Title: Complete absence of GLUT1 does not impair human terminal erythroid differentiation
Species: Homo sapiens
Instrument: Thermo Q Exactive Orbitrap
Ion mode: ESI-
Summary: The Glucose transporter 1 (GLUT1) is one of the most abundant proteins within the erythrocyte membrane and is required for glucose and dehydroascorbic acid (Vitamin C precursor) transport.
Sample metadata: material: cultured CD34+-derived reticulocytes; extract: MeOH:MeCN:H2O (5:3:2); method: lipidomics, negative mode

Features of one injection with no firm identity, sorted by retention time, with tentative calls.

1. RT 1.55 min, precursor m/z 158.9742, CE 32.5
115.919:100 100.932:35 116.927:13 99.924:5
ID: Reads as inorganic or metal-containing ion. Estimated probability 0.80.

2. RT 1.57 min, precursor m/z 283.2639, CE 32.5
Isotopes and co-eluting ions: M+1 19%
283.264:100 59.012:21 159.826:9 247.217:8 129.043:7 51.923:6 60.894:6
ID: Tentative composition C18H35O2-. A better scan would help confirm this.

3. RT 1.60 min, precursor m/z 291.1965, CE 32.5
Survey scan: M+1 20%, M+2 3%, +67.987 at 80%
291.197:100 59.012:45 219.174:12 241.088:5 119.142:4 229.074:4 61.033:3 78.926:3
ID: Tentative composition C18H27O3-.

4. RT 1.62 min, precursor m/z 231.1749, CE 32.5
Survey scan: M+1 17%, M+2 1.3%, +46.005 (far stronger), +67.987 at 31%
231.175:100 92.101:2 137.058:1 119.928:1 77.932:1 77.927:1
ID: Tentative composition C16H23O-. May be an in-source fragment.

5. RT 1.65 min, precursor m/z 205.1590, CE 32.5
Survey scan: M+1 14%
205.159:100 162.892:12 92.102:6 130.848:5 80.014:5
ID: The ion is C14H21O-. May be an in-source fragment.

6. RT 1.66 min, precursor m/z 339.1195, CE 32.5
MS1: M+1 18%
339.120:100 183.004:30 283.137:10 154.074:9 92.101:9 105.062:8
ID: Tentative composition C15H19N2O7-. A better scan would help confirm this. Estimated probability 0.82.
Possible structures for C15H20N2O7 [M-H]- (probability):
  (2,4-dinitrophenyl) octyl carbonate, CCCCCCCCOC(=O)Oc1ccc([N+](=O)[O-])cc1[N+](=O)[O-] 0.16
  octyl 4-hydroxy-3,5-dinitrobenzoate, CCCCCCCCOC(=O)c1cc([N+](=O)[O-])c(O)c([N+](=O)[O-])c1 0.03
  none of these 0.81

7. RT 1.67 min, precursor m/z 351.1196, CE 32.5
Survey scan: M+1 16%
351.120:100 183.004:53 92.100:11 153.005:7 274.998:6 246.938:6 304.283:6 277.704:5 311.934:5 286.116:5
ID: Candidate ion formulas, none certain: C16H19N2O7- 0.60. The first would be C16H20N2O7 as [M-H]-. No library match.

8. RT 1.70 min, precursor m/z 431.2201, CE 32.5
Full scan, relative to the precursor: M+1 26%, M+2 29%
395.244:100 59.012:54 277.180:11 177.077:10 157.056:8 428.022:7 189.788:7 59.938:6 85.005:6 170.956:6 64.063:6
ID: The ion is C22H36ClO6-. This ion alone may not settle the call.

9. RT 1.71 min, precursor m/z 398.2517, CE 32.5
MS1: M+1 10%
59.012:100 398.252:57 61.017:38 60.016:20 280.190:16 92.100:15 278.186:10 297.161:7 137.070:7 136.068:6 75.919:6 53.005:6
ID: No confident formula. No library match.

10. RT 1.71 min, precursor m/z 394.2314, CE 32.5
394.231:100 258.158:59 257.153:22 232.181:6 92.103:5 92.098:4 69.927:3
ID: The ion is C22H33O6-. The selected precursor is its M+1 isotope peak.

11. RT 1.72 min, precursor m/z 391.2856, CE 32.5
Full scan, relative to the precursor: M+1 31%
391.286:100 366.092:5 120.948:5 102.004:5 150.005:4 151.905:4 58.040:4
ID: Tentative composition C24H39O4-. A better scan would help confirm this.

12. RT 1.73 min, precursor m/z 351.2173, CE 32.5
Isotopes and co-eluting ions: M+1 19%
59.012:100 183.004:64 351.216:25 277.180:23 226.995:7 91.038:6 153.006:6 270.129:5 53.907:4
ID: Tentative composition C20H31O5-. Much of the strong signal is not assigned to this ion.

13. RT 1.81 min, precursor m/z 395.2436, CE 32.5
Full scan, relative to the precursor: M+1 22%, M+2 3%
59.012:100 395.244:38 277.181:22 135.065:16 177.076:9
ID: Tentative composition C22H35O6-. This ion alone may not settle the call. Much of the strong signal is not assigned to this ion.

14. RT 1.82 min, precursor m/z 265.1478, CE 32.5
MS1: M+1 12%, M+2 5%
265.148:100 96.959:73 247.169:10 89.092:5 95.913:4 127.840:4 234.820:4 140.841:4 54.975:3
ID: Tentative composition C12H25O4S-.

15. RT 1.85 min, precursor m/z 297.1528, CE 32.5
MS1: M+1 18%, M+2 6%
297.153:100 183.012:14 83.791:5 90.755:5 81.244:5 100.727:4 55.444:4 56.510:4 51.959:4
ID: Tentative composition C16H25O3S-. A better scan would help confirm this.

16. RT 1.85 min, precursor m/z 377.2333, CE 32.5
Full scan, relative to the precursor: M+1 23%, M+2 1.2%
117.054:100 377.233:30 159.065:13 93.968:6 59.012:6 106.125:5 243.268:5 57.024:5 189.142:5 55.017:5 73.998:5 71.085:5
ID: Peaks explained: 159.065 C7H11O4-, 71.085 C5H11-. Tentative composition C22H33O5-.

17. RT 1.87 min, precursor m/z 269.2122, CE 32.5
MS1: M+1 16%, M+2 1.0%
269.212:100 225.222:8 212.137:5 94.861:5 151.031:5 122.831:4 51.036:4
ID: Mass differences fit CO2 to 225.222. Tentative composition C16H29O3-.

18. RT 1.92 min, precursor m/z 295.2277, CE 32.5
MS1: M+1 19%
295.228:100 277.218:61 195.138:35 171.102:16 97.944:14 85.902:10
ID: The ion is C18H31O3-. A better scan would help confirm this.

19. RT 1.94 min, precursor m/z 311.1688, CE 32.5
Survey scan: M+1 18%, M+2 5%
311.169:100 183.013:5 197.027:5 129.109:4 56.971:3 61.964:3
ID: Tentative composition C17H27O3S-. A better scan would help confirm this.

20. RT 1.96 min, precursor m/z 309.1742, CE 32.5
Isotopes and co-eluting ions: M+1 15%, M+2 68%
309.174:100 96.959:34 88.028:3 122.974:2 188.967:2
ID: Tentative composition C14H29O5S-. A better scan would help confirm this.

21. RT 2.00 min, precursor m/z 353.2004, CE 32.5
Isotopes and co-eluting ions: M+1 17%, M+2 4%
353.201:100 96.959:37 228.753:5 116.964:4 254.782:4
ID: Tentative composition C16H33O6S-. A better scan would help confirm this.

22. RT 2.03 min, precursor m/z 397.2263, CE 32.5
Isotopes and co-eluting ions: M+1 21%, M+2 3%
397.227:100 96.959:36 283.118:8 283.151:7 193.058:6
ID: The ion is C18H37O7S-. A better scan would help confirm this.

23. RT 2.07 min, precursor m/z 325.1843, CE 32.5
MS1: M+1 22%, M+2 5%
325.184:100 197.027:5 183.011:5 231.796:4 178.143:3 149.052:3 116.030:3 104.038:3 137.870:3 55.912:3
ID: Fragment formulas: 197.027 C9H9O3S-, 183.011 C8H7O3S-. Tentative composition C18H29O3S-.

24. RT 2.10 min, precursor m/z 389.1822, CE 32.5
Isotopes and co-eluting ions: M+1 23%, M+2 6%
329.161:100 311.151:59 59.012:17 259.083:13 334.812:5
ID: Mass differences fit C2H4O2 to 329.161. Candidate ion formulas, none certain: C19H25N4O5- 0.11. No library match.

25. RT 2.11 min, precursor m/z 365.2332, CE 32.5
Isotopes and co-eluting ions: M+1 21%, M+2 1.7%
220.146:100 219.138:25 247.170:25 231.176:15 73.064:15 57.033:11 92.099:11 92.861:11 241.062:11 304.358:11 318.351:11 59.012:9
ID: Candidate ion formulas, none certain: C21H33O5- 0.84. The first would be C21H34O5 as [M-H]-. Assuming C21H33O5-: peaks explained: 247.170 C16H23O2-, 219.138 C14H19O2-. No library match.
